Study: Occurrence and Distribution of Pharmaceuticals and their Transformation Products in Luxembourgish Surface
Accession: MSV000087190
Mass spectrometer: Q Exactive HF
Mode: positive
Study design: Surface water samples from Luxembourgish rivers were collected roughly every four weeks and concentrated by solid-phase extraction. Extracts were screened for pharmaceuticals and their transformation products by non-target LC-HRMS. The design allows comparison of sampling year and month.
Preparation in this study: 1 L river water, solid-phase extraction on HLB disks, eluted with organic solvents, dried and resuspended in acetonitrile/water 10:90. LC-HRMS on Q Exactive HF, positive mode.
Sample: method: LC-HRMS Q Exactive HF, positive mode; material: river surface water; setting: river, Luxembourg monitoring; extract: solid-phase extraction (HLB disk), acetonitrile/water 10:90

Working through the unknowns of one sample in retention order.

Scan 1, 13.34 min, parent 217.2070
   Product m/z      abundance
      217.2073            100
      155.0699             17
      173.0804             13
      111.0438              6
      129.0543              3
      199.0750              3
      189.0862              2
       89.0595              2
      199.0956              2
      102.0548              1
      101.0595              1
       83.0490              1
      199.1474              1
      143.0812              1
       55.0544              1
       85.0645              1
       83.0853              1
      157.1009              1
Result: No confident match or formula.

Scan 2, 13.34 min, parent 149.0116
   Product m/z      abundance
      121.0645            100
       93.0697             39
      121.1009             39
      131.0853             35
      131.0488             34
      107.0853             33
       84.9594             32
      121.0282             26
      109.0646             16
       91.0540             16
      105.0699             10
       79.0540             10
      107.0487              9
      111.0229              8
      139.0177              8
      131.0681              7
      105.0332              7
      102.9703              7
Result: No confident match or formula.

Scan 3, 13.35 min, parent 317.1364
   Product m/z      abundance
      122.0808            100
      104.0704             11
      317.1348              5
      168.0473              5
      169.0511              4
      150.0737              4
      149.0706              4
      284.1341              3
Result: Formula candidates: C12H22N4O4P+ (score 0.09, explains 79%). Fragments with one fitting formula: 122.0808 C4H12NO3+, 104.0704 C4H10NO2+.

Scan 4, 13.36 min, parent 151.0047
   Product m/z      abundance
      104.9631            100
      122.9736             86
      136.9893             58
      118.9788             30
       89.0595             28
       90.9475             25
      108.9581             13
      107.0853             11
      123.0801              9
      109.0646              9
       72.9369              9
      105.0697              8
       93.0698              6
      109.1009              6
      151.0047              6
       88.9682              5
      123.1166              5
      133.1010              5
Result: Likely inorganic or metal-containing ion. Estimated probability 0.80.

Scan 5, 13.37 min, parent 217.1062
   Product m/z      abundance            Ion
      217.1052            100    precursor
      155.0699             63 C8H11O3+ (C2H6O2 lost)
      173.0804             52 C8H13O4+ (C2H4O lost)
      111.0438             23      C6H7O2+
      129.0543             11 C6H9O3+ (C4H8O2 lost)
      189.0861             10
       89.0595              8      C4H9O2+
      102.0547              7
      199.0750              7
      199.0957              6 C10H15O4+ (H2O lost)
      101.0596              4      C5H9O2+
       83.0490              4       C5H7O+
      157.1006              3
       83.0853              3       C6H11+
       85.0646              3       C5H9O+
      175.1112              2
      171.1161              2
Result: [M+H]+ of C10H16O5; a weak lead is Lactone G (AA-DEG), O=C1CCCCC(=O)OCCOCCO1 or something close to it. Estimated probability 0.60.
Possible structures for C10H16O5 [M+H]+ (probability): Lactone G (AA-DEG), O=C1CCCCC(=O)OCCOCCO1: 0.46; not listed: 0.54

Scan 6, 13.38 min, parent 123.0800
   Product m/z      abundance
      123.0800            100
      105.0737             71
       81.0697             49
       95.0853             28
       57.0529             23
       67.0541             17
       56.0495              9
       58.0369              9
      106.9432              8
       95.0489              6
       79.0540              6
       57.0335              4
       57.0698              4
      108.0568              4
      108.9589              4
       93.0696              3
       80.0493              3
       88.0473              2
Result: Likely formula C8H10O ([M+H]+, ion C8H11O+).

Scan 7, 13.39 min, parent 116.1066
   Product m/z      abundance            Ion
       84.0442            100
       88.0755             77 C4H10NO+ (C2H4 lost)
      116.1067             67    precursor
       60.0444             60 C2H6NO+ (C4H8 lost)
       56.0495             45 C3H6N+ (C3H8O lost)
       71.0490             28 C4H7O+ (C2H7N lost)
       70.0650             22 C4H8N+ (C2H6O lost)
       74.0962             19 C4H12N+ (C2H2O lost)
       99.0438             11
       74.0599              9 C3H8NO+ (C3H6 lost)
       72.0807              8 C4H10N+ (C2H4O lost)
       57.0699              7 C4H9+ (C2H5NO lost)
Result: Ion formula C6H14NO+; adduct and structure open. Estimated probability 1.00.

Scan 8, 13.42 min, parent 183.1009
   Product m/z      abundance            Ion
       98.9839            100
      183.1012             92    precursor
      127.0151             90
      121.0645             86 C8H9O+ (C2H6O2 lost)
      165.0906             52 C10H13O2+ (H2O lost)
      137.0958             43 C9H13O+ (CH2O2 lost)
      123.0802             40 C8H11O+ (C2H4O2 lost)
      155.0463             37
       95.0853             26 C7H11+ (C3H4O3 lost)
       93.0697             24 C7H9+ (C3H6O3 lost)
       89.0595             20 C4H9O2+ (C6H6O lost)
      109.1008             17 C8H13+ (C2H2O3 lost)
       95.0490             16 C6H7O+ (C4H8O2 lost)
      119.0852             16 C9H11+ (CH2O2 + H2O lost)
      123.0438             13 C7H7O2+ (C3H8O lost)
      125.0595             10 C7H9O2+ (C3H6O lost)
      104.9631             10
      155.1060             10 C9H15O2+ (CO lost)
Result: Likely formula C10H14O3 ([M+H]+, ion C10H15O3+). Estimated probability 0.81.

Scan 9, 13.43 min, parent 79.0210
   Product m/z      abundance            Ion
       79.0210            100    precursor
       63.9977             54
       61.0106             20 C2H5S+ (H2O lost)
       62.0184              4
       62.9899              2
Result: Best structure, with high confidence: Dimethyl sulfoxide, C[S+](C)[O-] (C2H6OS, [M+H]+). Estimated probability 0.90.
Possible structures for C2H6OS [M+H]+ (probability): Dimethyl sulfoxide, C[S+](C)[O-]: 0.90; not listed: 0.10

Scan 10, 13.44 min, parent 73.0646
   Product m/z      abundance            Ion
       55.0543            100 C4H7+ (H2O lost)
       73.0646             90    precursor
       53.0023              4
       53.0386              3
Result: Likely formula C4H8O ([M+H]+, ion C4H9O+). Class: Organooxygen compounds. Estimated probability 0.95.
Possible structures for C4H8O [M+H]+ (probability): Butanone, CCC(C)=O: 0.47; 2-methylpropanal, CC(C)C=O: 0.11; not listed: 0.42

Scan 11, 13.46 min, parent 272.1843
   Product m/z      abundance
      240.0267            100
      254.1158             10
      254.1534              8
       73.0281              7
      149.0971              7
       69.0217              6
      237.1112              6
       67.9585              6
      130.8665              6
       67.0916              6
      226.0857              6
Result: Tentative composition C14H26NO4+. The call may need more than this one scan.

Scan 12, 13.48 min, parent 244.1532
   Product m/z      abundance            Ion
      121.0646            100       C8H9O+
      165.0906             74 C10H13O2+ (C2H9NO2 lost)
       89.0594             59      C4H9O2+
      212.0582             22
      212.1063             21
      227.0692             20
      226.0851             18
       79.0153             17
      227.1270             16 C12H19O4+ (NH3 lost)
      226.1211             14
      133.0856             13     C6H13O3+
       93.0697             11        C7H9+
      195.9667             11
      212.8616             10
      230.1161             10
       95.0850              8       C7H11+
      139.0750              8     C8H11O2+
      209.1159              8 C12H17O3+ (H2O + NH3 lost)
Result: [M+NH4]+ of C12H18O4; best candidate, uncertain: 2-[2-(2-phenoxyethoxy)ethoxy]ethanol, OCCOCCOCCOc1ccccc1. Class: Phenol ethers. Estimated probability 0.60.
Possible structures for C12H18O4 [M+NH4]+ (probability): 2-[2-(2-phenoxyethoxy)ethoxy]ethanol, OCCOCCOCCOc1ccccc1: 0.60; not listed: 0.40

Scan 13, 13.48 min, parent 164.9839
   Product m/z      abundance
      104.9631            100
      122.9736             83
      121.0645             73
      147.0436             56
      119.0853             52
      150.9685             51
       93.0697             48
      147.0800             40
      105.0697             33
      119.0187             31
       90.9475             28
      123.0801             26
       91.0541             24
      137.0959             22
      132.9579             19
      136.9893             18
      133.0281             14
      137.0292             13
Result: Likely iron adduct ion: FeC3H9O4+. Estimated probability 0.97.

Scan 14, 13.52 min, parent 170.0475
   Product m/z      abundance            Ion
      170.0477            100    precursor
      152.0372             66 C4H10NO3S+ (H2O lost)
      108.0111              9 C2H6NO2S+ (C2H6O2 lost)
       70.0649              7 C4H8N+ (H4O4S lost)
      134.0265              2
Result: [M+H]+ of C4H11NO4S; best candidate, uncertain: 2-(2-hydroxyethylamino)ethanesulfonic acid, O=S(=O)(O)CCNCCO. Class: Organic sulfonic acids and derivatives. Estimated probability 0.57.
Possible structures for C4H11NO4S [M+H]+ (probability): 2-(2-hydroxyethylamino)ethanesulfonic acid, O=S(=O)(O)CCNCCO: 0.57; not listed: 0.43

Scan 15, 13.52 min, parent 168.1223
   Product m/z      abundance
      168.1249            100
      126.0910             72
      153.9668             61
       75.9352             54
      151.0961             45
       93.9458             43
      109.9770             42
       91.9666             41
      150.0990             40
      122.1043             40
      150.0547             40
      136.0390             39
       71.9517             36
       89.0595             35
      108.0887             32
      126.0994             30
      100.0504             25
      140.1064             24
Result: Tentative composition C6H18NO4+. This ion alone may not settle the call.

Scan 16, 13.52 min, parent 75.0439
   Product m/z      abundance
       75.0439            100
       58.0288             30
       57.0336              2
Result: Likely formula C3H6O2 ([M+H]+, ion C3H7O2+).

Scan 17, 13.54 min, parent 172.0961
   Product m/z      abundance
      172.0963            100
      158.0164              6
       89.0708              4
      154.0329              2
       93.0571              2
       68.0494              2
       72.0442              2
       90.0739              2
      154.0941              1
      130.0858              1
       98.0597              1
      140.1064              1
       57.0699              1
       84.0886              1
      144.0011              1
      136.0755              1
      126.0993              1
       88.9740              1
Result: Tentative composition C8H14NO3+. This scan alone may not settle the call.

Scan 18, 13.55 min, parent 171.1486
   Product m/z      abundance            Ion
      171.1488            100    precursor
       89.0708             39 C3H9N2O+ (C6H10 lost)
       72.0443             15 C3H6NO+ (C6H13N lost)
      153.0906              6
       83.0854              5 C6H11+ (C3H8N2O lost)
      125.0956              4 C8H13O+ (CH6N2 lost)
      157.0174              4
       57.0700              4        C4H9+
      111.0802              4 C7H11O+ (C2H8N2 lost)
       73.0282              3
      107.0853              3 C8H11+ (CH8N2O lost)
      143.0855              2
       69.0698              2        C5H9+
       87.0439              1
       97.0646              1
      115.0388              1
       93.0697              1
      153.0413              1
Result: [M+H]+ of C9H18N2O; a weak lead is 3-Cyclohexyl-1,1-dimethylurea, CN(C)C(=O)NC1CCCCC1 or something close to it. Estimated probability 0.57.
Possible structures for C9H18N2O [M+H]+ (probability): 3-Cyclohexyl-1,1-dimethylurea, CN(C)C(=O)NC1CCCCC1: 0.29; not listed: 0.71

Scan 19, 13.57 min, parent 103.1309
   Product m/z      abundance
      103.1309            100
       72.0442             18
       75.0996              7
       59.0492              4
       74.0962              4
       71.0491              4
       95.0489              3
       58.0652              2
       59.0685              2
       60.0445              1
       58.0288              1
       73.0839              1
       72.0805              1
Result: Ion formula C6H16N+; adduct and structure open. What was isolated is the M+1 isotope of that ion.

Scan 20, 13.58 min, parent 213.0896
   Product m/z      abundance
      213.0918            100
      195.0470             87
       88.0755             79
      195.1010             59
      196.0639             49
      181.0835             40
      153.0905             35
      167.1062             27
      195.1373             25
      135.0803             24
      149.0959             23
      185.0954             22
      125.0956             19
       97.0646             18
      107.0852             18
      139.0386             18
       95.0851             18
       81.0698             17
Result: Tentative composition C14H13O2+. The call may need more than this one scan.

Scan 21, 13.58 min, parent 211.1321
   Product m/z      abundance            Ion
      211.1323            100    precursor
      193.1219             73 C12H17O2+ (H2O lost)
      193.0314             25
      175.1113             24 C12H15O+ (2 H2O lost)
      151.1115             21 C10H15O+ (C2H4O2 lost)
      165.1271             18 C11H17O+ (CH2O2 lost)
      147.1165             17 C11H15+ (CH2O2 + H2O lost)
      165.0363             13
      107.0853             12       C8H11+
      153.0903             11 C9H13O2+ (C3H6O lost)
       99.0437             11      C5H7O2+
      123.0801             11 C8H11O+ (C4H8O2 lost)
       95.0852             10       C7H11+
      193.0851             10
      123.1164              9 C9H15+ (C3H4O3 lost)
      151.0747              9 C9H11O2+ (C3H8O lost)
      121.1007              8 C9H13+ (C3H6O3 lost)
      133.1008              8 C10H13+ (C2H6O3 lost)
Result: Likely formula C12H18O3 ([M+H]+, ion C12H19O3+). This scan alone may not settle the call. Estimated probability 0.93.
Possible structures for C12H18O3 [M+H]+ (probability): Jasmonic acid, CCC=CCC1C(=O)CCC1CC(=O)O: 0.15; not listed: 0.85

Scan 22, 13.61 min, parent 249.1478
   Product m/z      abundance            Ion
      161.0957            100 C11H13O+ (C4H8O2 lost)
      249.1471             54    precursor
      191.1061             40 C12H15O2+ (C3H6O lost)
      231.1374             33 C15H19O2+ (H2O lost)
      231.1733             24
      171.1164             24 C13H15+ (C2H6O3 lost)
      189.1268             21 C13H17O+ (C2H4O2 lost)
      173.0957             20 C12H13O+ (C3H8O2 lost)
      145.1008             17      C11H13+
      203.1425             16 C14H19O+ (CH2O2 lost)
      131.0852             14      C10H11+
      150.0671             13    C9H10O2+•
      213.1269             11 C15H17O+ (2 H2O lost)
      231.1014             10
       99.0438             10      C5H7O2+
      185.1321             10 C14H17+ (CH2O2 + H2O lost)
      133.1009              9      C10H13+
      175.1114              8 C12H15O+ (C3H6O2 lost)
Result: Likely formula C15H20O3 ([M+H]+, ion C15H21O3+). Class: Prenol lipids. This scan alone may not settle the call. Estimated probability 0.77.

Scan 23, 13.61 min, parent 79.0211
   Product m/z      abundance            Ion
       79.0210            100    precursor
       63.9977             52
       61.0106             19 C2H5S+ (H2O lost)
       62.0185              4
       62.9899              2
Result: Best structure, with high confidence: Dimethyl sulfoxide, C[S+](C)[O-] (C2H6OS, [M+H]+). Estimated probability 0.90.
Possible structures for C2H6OS [M+H]+ (probability): Dimethyl sulfoxide, C[S+](C)[O-]: 0.90; not listed: 0.10

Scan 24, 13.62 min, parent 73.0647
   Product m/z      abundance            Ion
       55.0543            100 C4H7+ (H2O lost)
       73.0646             94    precursor
       53.0023              6
       53.0387              3
       58.0414              3
Result: Likely formula C4H8O ([M+H]+, ion C4H9O+). Class: Organooxygen compounds. Estimated probability 0.95.
Possible structures for C4H8O [M+H]+ (probability): Butanone, CCC(C)=O: 0.47; 2-methylpropanal, CC(C)C=O: 0.11; not listed: 0.42

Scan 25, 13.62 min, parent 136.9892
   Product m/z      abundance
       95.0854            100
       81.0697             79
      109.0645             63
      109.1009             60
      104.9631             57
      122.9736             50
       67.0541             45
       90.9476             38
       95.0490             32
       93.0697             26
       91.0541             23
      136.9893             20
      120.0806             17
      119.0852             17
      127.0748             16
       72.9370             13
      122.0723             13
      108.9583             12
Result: Likely iron adduct ion: FeC2H9O3+. This scan alone may not settle the call. Estimated probability 0.95.
